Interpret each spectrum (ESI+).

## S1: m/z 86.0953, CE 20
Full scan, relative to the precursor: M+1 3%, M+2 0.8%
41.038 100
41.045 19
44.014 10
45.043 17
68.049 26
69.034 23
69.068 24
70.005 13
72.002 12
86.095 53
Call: Tentative composition C5H12N+. Estimated probability 0.85. Elutes at 1.6 min.
Peak formulas, by exact mass: 41.038 C3H5+ (loss of C2H7N); 69.068 C5H9+ (loss of NH3); 86.095 C5H12N+ precursor

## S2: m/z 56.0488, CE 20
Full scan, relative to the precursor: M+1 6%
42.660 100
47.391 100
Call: The ion is C3H6N+. May be an in-source fragment. Some main peaks are unassigned, so the spectrum may be mixed. Elutes at 1.6 min.

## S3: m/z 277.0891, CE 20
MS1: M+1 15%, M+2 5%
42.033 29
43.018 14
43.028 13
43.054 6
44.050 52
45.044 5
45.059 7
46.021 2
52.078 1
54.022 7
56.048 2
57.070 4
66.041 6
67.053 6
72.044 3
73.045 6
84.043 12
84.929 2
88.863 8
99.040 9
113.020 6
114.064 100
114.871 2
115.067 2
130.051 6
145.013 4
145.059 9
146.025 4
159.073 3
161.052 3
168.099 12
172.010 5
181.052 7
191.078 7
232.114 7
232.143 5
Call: Tentative composition C12H13N4O4+. A better scan would help confirm this. Estimated probability 0.78. Elutes at 1.6 min.
Peak formulas, by exact mass: 42.033 C2H4N+; 43.018 C2H3O+; 43.054 C3H7+; 44.050 C2H6N+; 57.070 C4H9+; 67.053 C5H7+; 114.064 C4H8N3O+; 145.059 C5H9N2O3+

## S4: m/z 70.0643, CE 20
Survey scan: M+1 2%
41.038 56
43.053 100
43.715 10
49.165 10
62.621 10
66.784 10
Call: The ion is C4H8N+. A better scan would help confirm this. Estimated probability 0.96. Elutes at 1.6 min.
Peak formulas, by exact mass: 41.038 C3H5+ (loss of CH3N); 43.053 C3H7+ (loss of HCN)

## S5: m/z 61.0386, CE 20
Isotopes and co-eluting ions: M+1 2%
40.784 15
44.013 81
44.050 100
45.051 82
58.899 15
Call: The ion is CH5N2O+. A better scan would help confirm this. Some main peaks are unassigned, so the spectrum may be mixed. Elutes at 1.6 min.

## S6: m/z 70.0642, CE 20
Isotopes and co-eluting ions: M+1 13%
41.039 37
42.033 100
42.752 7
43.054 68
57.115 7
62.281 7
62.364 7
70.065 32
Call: Ion C4H8N+, likely [M+H]+ of C4H7N; structure open. Estimated probability 0.95. Elutes at 1.6 min.
Peak formulas, by exact mass: 41.039 C3H5+ (loss of CH3N); 42.033 C2H4N+ (loss of C2H4); 43.054 C3H7+ (loss of HCN); 70.065 C4H8N+ precursor
Candidates for C4H7N [M+H]+, with the chance of each: Butyronitrile, CCCC#N, p=9%; 1-Pyrroline, C1=NCCC1, p=4%; other, p=87%

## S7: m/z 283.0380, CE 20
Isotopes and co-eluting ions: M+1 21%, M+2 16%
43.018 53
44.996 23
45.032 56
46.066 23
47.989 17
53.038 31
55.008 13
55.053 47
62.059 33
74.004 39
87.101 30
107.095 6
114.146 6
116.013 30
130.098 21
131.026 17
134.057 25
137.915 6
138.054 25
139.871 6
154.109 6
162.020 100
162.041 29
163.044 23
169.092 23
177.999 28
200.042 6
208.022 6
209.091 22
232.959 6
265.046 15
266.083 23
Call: Tentative composition C8H15N2O5S2+. Another ion of the same compound would help confirm this. Estimated probability 0.75. Elutes at 1.7 min.
Peak formulas, by exact mass: 43.018 C2H3O+; 44.996 CHO2+; 45.032 C2H5O+; 46.066 C2H8N+; 53.038 C4H5+; 55.053 C4H7+; 62.059 C2H8NO+; 74.004 C2H4NS+; 131.026 C4H7N2OS+; 138.054 C7H8NO2+; 162.020 C5H8NO3S+; 177.999 C5H8NO2S2+; 200.042 C5H14NO3S2+ (loss of C3HNO2)

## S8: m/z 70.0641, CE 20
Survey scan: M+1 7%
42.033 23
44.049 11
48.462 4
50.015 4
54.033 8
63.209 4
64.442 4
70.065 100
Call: Tentative composition C4H8N+. Estimated probability 0.62. Elutes at 1.7 min.
Peak formulas, by exact mass: 42.033 C2H4N+ (loss of C2H4); 44.049 C2H6N+ (loss of C2H2); 54.033 C3H4N+ (loss of CH4); 70.065 C4H8N+ precursor
Candidates for C4H7N [M+H]+, with the chance of each: 1-Pyrroline, C1=NCCC1, p=17%; other, p=83%

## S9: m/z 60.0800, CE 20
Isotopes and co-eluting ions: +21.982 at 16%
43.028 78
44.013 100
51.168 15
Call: The ion is C3H10N+. May be an in-source fragment. Some main peaks are unassigned, so the spectrum may be mixed. Elutes at 1.7 min.

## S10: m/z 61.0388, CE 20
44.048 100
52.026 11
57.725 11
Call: Tentative composition CH5N2O+. A better scan would help confirm this. Some main peaks are unassigned, so the spectrum may be mixed. Elutes at 1.7 min.

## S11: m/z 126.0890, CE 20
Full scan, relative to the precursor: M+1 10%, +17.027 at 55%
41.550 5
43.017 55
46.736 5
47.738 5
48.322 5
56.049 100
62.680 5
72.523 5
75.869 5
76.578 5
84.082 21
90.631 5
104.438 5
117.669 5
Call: The ion is C7H12NO+. A better scan would help confirm this. Estimated probability 0.93. Elutes at 1.7 min.
Peak formulas, by exact mass: 43.017 C2H3O+ (loss of C5H9N); 56.049 C3H6N+ (loss of C4H6O)

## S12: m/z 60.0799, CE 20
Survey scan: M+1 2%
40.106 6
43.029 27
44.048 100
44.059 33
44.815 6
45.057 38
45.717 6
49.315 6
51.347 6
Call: The ion is C3H10N+. A better scan would help confirm this. Estimated probability 0.98. Elutes at 1.7 min.
Peak formulas, by exact mass: 44.048 C2H6N+ (loss of CH4)
Candidates for C3H9N [M+H]+, with the chance of each: Trimethylamine, CN(C)C, p=14%; Isopropylamine, CC(C)N, p=13%; Ethylmethylamine, CCNC, p=7%; Propylamine, CCCN, p=4%; other, p=62%

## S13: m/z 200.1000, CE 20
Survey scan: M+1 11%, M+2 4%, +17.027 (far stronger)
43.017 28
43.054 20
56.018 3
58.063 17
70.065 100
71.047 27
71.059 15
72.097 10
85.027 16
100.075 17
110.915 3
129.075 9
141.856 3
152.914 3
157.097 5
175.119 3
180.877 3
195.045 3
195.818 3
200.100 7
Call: Tentatively Acetylcitrulline, CC(=O)NC(CCCNC(N)=O)C(=O)O or a related isomer (C8H15N3O4, [M+H-H2O]+). A better scan would help confirm this. Estimated probability 0.55. Elutes at 1.7 min.
Peak formulas, by exact mass: 43.017 C2H3O+; 43.054 C3H7+; 58.063 C3H8N+; 70.065 C4H8N+; 71.059 C3H7N2+; 85.027 C4H5O2+; 100.075 C5H10NO+; 157.097 C7H13N2O2+ (loss of HNCO); 200.100 C8H14N3O3+ precursor
Candidates for C8H15N3O4 [M+H-H2O]+, with the chance of each: Acetylcitrulline, CC(=O)NC(CCCNC(N)=O)C(=O)O, p=36%; other, p=64%

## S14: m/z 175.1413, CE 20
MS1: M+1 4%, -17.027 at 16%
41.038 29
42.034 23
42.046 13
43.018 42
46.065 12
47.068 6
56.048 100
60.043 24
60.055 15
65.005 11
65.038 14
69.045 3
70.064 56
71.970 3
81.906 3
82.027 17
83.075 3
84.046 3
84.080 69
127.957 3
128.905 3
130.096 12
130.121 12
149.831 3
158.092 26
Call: The ion is C8H19N2O2+. A better scan would help confirm this. Estimated probability 0.95. Elutes at 1.7 min.
Peak formulas, by exact mass: 41.038 C3H5+; 42.034 C2H4N+; 43.018 C2H3O+; 46.065 C2H8N+; 56.048 C3H6N+; 60.043 C2H6NO+; 65.038 C5H5+; 70.064 C4H8N+; 82.027 C4H4NO+ (loss of C4H15NO); 84.080 C5H10N+ (loss of C3H9NO2); 130.121 C7H16NO+ (loss of CH3NO)

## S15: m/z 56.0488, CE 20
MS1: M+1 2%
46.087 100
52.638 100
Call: Tentative composition C3H6N+. May be an in-source fragment. Some main peaks are unassigned, so the spectrum may be mixed. Elutes at 1.7 min.

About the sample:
Source: Homo sapiens
Mass spectrometer: Bruker TIMS tof MS
Material: urine
Extract: untreated raw urine
Sample metadata: chromatography: Reversed phase; Bruker Intensity Solo 1.8 C18-2 (2.1 × 100 mm 1.8 μm 90 Å); factor: Metabolite peak Area; sample source: Urine
Dataset: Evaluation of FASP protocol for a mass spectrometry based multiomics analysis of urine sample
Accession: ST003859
